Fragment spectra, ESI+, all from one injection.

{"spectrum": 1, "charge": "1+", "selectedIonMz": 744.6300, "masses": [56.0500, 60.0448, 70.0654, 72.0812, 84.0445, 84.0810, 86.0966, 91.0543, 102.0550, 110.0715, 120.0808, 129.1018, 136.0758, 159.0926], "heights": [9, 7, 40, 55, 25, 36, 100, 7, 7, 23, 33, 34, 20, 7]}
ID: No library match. No confident formula. By mass alone: 136.0758 C8H10NO+, 120.0808 C8H10N+, 110.0715 C5H8N3+, 102.0550 C4H8NO2+, 91.0543 C7H7+, 86.0966 C5H12N+, 84.0810 C5H10N+, 84.0445 C4H6NO+, 72.0812 C4H10N+, 70.0654 C4H8N+, 60.0448 C2H6NO+, 56.0500 C3H6N+. Elutes at 5.7 min.

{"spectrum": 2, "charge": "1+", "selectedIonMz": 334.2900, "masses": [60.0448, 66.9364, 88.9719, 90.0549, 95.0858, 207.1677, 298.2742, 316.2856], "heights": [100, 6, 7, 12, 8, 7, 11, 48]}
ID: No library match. No confident formula. By mass alone: 95.0858 C7H11+, 90.0549 C3H8NO2+, 60.0448 C2H6NO+. Elutes at 5.2 min.

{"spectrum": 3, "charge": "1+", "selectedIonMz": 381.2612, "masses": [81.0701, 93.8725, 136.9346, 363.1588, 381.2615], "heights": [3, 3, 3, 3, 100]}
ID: Tentative composition C20H38NaO5+. This ion alone may not settle the call. Elutes at 6.7 min.

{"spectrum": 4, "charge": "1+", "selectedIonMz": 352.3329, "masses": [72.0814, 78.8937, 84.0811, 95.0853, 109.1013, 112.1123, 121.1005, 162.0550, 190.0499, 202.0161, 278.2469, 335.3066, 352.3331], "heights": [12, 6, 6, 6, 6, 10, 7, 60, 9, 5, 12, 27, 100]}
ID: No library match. No confident formula. Mass differences fit NH3 to 335.3066. By mass alone: 112.1123 C7H14N+, 109.1013 C8H13+, 95.0853 C7H11+, 84.0811 C5H10N+, 72.0814 C4H10N+. Elutes at 4.3 min.

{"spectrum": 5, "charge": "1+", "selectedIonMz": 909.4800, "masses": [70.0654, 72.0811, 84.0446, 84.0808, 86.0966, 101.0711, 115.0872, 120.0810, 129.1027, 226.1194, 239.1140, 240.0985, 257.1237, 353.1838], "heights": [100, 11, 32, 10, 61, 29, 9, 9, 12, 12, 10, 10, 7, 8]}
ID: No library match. No confident formula. By mass alone: 129.1027 C6H13N2O+, 120.0810 C8H10N+, 115.0872 C5H11N2O+, 101.0711 C4H9N2O+, 86.0966 C5H12N+, 84.0808 C5H10N+, 84.0446 C4H6NO+, 72.0811 C4H10N+, 70.0654 C4H8N+. Elutes at 3.8 min.

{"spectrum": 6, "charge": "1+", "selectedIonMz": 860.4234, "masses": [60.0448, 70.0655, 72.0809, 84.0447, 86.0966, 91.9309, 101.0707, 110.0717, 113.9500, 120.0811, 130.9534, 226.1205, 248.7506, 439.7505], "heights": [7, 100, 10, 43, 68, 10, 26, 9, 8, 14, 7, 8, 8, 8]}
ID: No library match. No confident formula. By mass alone: 120.0811 C8H10N+, 101.0707 C4H9N2O+, 86.0966 C5H12N+, 84.0447 C4H6NO+, 72.0809 C4H10N+, 70.0655 C4H8N+, 60.0448 C2H6NO+. Elutes at 3.6 min.

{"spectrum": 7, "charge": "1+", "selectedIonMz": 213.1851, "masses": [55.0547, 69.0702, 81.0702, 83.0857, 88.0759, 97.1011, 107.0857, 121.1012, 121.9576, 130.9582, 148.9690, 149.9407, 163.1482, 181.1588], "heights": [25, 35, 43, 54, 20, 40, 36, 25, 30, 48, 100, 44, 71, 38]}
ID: The ion is C13H25O2+. A better scan would help confirm this. Confidence 0.98. Elutes at 8.0 min.
Ranked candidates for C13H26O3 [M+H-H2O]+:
0.06 methyl 5-hydroxydodecanoate, CCCCCCCC(O)CCCC(=O)OC
0.05 methyl 10-hydroxydodecanoate, CCC(O)CCCCCCCCC(=O)OC
0.03 methyl 4-hydroxydodecanoate, CCCCCCCCC(O)CCC(=O)OC
0.86 something else
Fragment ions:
55.0547 C4H7+
69.0702 C5H9+
81.0702 C6H9+
83.0857 C6H11+
97.1011 C7H13+
107.0857 C8H11+
163.1482 C12H19+
181.1588 C12H21O+

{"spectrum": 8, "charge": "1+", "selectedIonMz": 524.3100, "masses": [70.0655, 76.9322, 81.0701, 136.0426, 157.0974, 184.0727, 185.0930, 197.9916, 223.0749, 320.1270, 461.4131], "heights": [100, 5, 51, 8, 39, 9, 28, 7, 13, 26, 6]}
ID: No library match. No confident formula. By mass alone: 157.0974 C7H13N2O2+, 81.0701 C6H9+, 70.0655 C4H8N+. Elutes at 5.6 min.

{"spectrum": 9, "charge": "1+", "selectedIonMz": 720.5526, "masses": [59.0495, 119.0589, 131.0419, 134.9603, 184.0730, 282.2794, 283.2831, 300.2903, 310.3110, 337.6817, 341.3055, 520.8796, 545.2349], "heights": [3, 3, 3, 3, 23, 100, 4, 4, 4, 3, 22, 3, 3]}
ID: C39H79NO8P+; most likely C39H78NO8P as [M+H]+. No structure assigned. Likely class: Glycerophospholipids. Confidence 0.79. Elutes at 9.1 min.
Ranked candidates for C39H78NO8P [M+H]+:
0.14 CCCCCCCCCCCCCCCCCC(=O)OCC(O)COP(=O)(O)OCCNC(=O)CCCCCCCCCCCCCCC
0.86 something else
Fragment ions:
184.0730 C5H15NO4P+
282.2794 C18H36NO+
300.2903 C18H38NO2+
310.3110 C20H40NO+
341.3055 C21H41O3+

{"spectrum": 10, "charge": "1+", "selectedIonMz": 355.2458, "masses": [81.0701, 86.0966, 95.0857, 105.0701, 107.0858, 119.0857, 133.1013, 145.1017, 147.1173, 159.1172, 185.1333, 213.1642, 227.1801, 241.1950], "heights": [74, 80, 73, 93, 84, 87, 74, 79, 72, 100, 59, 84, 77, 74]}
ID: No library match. No confident formula. By mass alone: 159.1172 C12H15+, 147.1173 C11H15+, 145.1017 C11H13+, 133.1013 C10H13+, 119.0857 C9H11+, 107.0858 C8H11+, 105.0701 C8H9+, 95.0857 C7H11+, 86.0966 C5H12N+, 81.0701 C6H9+. Elutes at 4.3 min.

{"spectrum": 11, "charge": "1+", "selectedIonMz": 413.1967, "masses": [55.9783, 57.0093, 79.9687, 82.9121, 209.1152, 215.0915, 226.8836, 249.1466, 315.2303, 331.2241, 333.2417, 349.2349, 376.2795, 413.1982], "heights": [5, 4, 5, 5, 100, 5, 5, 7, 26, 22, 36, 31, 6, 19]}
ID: Tentative composition C19H34NaO6S+. Confidence 0.72. Elutes at 5.2 min.
Fragment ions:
209.1152 C10H18NaO3+
215.0915 C10H15O5+
249.1466 C13H22NaO3+
315.2303 C19H32NaO2+
331.2241 C19H32NaO3+
333.2417 C19H34NaO3+
349.2349 C19H34NaO4+
413.1982 precursor

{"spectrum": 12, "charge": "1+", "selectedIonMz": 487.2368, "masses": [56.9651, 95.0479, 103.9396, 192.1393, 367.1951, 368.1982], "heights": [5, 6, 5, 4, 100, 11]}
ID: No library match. Ranked ion formulas (unconfirmed): C25H35N4O4S+ (score 0.08, explains 80%). Elutes at 7.3 min.

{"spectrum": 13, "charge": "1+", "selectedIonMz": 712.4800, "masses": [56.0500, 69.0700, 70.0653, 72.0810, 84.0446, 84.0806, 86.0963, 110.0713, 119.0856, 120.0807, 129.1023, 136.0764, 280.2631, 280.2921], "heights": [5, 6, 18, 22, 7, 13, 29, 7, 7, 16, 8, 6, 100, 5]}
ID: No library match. No confident formula. By mass alone: 136.0764 C8H10NO+, 129.1023 C6H13N2O+, 120.0807 C8H10N+, 119.0856 C9H11+, 110.0713 C5H8N3+, 86.0963 C5H12N+, 84.0806 C5H10N+, 84.0446 C4H6NO+, 72.0810 C4H10N+, 70.0653 C4H8N+, 69.0700 C5H9+, 56.0500 C3H6N+. Elutes at 5.6 min.

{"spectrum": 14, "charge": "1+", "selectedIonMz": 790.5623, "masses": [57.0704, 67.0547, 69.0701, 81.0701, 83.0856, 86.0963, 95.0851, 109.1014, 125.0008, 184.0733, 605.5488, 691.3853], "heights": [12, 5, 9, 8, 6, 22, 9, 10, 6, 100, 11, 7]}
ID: C42H81NO10P+; most likely C42H80NO10P as [M+H]+. No structure assigned. Likely class: Glycerophospholipids. Confidence 0.88. Elutes at 7.5 min.
Fragment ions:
57.0704 C4H9+
67.0547 C5H7+
69.0701 C5H9+
81.0701 C6H9+
83.0856 C6H11+
86.0963 C5H12N+
95.0851 C7H11+
109.1014 C8H13+
125.0008 C2H6O4P+
184.0733 C5H15NO4P+
605.5488 C39H73O4+

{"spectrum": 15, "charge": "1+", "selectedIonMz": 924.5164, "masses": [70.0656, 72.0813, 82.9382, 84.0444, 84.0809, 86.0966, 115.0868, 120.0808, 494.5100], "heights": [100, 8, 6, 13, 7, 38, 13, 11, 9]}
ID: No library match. No confident formula. By mass alone: 120.0808 C8H10N+, 115.0868 C5H11N2O+, 86.0966 C5H12N+, 84.0809 C5H10N+, 84.0444 C4H6NO+, 72.0813 C4H10N+, 70.0656 C4H8N+. Elutes at 3.9 min.

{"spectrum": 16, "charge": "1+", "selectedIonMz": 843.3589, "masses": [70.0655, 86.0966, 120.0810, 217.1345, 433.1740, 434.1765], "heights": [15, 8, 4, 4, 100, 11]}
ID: Tentative composition C46H52N4NaO10+. Confidence 0.76. Elutes at 3.7 min.
Fragment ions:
70.0655 C4H8N+
86.0966 C5H12N+
120.0810 C8H10N+

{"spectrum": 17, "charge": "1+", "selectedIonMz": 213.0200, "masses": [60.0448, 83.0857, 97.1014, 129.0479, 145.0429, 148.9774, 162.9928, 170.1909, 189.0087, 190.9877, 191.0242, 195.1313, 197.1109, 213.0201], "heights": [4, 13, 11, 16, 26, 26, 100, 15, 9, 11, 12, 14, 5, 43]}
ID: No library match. No confident formula. Elutes at 11.8 min.

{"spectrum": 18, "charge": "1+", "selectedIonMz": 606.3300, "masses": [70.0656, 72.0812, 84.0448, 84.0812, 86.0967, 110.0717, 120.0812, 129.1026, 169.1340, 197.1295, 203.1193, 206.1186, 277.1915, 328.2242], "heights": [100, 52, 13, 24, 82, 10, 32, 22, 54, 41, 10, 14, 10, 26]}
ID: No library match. No confident formula. By mass alone: 169.1340 C9H17N2O+, 129.1026 C6H13N2O+, 120.0812 C8H10N+, 86.0967 C5H12N+, 84.0812 C5H10N+, 84.0448 C4H6NO+, 72.0812 C4H10N+, 70.0656 C4H8N+. Elutes at 3.6 min.

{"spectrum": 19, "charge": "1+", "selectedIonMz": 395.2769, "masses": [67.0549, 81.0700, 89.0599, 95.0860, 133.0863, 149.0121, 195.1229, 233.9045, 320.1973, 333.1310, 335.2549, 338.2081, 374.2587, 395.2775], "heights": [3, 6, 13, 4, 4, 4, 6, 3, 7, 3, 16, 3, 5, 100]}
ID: Tentative composition C21H40NaO5+. Confidence 0.66. Elutes at 7.5 min.
Fragment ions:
67.0549 C5H7+
81.0700 C6H9+
95.0860 C7H11+
195.1229 C8H19O5+
335.2549 C19H36NaO3+
395.2775 precursor

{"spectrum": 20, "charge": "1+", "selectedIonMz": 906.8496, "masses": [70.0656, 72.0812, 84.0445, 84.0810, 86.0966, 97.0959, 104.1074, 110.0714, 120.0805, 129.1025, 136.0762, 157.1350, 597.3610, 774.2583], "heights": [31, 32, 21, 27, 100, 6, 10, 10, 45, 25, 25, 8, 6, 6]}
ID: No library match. No confident formula. By mass alone: 136.0762 C8H10NO+, 129.1025 C6H13N2O+, 120.0805 C8H10N+, 110.0714 C5H8N3+, 104.1074 C5H14NO+, 86.0966 C5H12N+, 84.0810 C5H10N+, 84.0445 C4H6NO+, 72.0812 C4H10N+, 70.0656 C4H8N+. Elutes at 6.1 min.

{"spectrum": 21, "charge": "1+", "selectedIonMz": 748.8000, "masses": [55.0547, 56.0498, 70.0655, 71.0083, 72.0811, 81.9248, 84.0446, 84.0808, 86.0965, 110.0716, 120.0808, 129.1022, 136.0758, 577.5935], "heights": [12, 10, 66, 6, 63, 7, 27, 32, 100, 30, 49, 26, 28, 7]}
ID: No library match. Ranked ion formulas (unconfirmed): C49H102N3O+ (score 0.10, explains 87%). By mass alone: 136.0758 C8H10NO+, 120.0808 C8H10N+, 86.0965 C5H12N+, 84.0808 C5H10N+, 84.0446 C4H6NO+, 72.0811 C4H10N+, 70.0655 C4H8N+, 56.0498 C3H6N+, 55.0547 C4H7+. Elutes at 5.3 min.

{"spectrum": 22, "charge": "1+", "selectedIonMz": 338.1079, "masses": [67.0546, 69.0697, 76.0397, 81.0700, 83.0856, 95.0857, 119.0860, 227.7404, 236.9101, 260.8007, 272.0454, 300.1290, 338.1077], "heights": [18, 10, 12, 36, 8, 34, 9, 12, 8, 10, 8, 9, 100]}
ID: Tentative composition C18H18NaO5+. What was isolated is the M+1 isotope of that ion. Confidence 0.69. Elutes at 7.1 min.

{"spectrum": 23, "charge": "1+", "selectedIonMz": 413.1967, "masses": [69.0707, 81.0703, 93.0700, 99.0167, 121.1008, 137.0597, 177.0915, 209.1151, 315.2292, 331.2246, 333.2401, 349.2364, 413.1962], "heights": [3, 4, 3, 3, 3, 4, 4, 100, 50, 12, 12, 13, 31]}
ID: Tentative composition C19H34NaO6S+. Confidence 0.72. Elutes at 6.6 min.
Fragment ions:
177.0915 C11H13O2+
209.1151 C10H18NaO3+
315.2292 C19H32NaO2+
331.2246 C19H32NaO3+
333.2401 C19H34NaO3+
349.2364 C19H34NaO4+
413.1962 precursor

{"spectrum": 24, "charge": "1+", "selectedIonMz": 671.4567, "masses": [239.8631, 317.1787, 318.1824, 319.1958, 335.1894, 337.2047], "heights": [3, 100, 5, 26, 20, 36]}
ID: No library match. Ranked ion formulas (unconfirmed): C37H69O6P2+ (score 0.22, explains 94%). Elutes at 7.5 min.

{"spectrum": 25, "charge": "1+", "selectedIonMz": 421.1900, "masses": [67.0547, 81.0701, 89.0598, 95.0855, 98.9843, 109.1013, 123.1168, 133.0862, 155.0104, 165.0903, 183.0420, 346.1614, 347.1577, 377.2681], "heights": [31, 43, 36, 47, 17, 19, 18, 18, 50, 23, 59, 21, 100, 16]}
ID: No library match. No confident formula. By mass alone: 133.0862 C6H13O3+, 123.1168 C9H15+, 109.1013 C8H13+, 95.0855 C7H11+, 89.0598 C4H9O2+, 81.0701 C6H9+, 67.0547 C5H7+. Elutes at 7.4 min.

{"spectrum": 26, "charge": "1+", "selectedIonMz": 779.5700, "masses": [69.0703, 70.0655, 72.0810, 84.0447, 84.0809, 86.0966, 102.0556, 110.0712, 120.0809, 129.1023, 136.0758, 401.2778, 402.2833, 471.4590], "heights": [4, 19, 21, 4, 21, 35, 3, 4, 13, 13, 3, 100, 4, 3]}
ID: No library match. No confident formula. By mass alone: 129.1023 C6H13N2O+, 120.0809 C8H10N+, 86.0966 C5H12N+, 84.0809 C5H10N+, 72.0810 C4H10N+, 70.0655 C4H8N+. Elutes at 4.5 min.

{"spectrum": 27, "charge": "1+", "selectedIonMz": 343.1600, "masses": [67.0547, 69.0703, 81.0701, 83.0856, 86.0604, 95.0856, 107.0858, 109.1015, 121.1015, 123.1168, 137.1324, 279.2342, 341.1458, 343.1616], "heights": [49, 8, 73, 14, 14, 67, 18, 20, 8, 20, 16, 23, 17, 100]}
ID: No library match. No confident formula. By mass alone: 137.1324 C10H17+, 123.1168 C9H15+, 121.1015 C9H13+, 109.1015 C8H13+, 107.0858 C8H11+, 95.0856 C7H11+, 86.0604 C4H8NO+, 83.0856 C6H11+, 81.0701 C6H9+, 69.0703 C5H9+, 67.0547 C5H7+. Elutes at 7.3 min.

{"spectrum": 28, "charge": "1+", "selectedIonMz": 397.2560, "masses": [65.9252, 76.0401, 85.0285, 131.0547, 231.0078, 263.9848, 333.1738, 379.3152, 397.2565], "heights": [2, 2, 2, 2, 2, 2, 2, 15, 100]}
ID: Tentative composition C20H38NaO6+. This ion alone may not settle the call. Elutes at 5.7 min.

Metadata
Organism or sample type: Mus musculus
MS platform: Q Exactive
Extract: methanol-water (1:1)
Material: stomach
Method: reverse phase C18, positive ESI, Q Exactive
Data set: ABX 3D Mouse Plates 1-16
Tags: 3DMouse
